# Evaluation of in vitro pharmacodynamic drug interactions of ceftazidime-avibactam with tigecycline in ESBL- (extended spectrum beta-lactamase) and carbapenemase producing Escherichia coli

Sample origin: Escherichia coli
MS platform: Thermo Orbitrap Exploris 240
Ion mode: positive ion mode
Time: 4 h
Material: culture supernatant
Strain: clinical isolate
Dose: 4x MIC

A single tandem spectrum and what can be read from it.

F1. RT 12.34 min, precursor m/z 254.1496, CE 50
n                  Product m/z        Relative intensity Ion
1                  70.0650            475                C4H8N+ (C8H12N2O3 lost)
2                  84.0810            615                C5H10N+ (C7H10N2O3 lost)
3                  125.0707           999                C6H9N2O+ (C6H11NO2 lost)
4                  158.0123           531
5                  204.1111           527
6                  209.1293           819                C11H17N2O2+ (CH3NO lost)
Annotation: Best ion formula, uncertain: C12H20N3O3+. Likely class: Carboxylic acids and derivatives. Estimated probability 0.56.
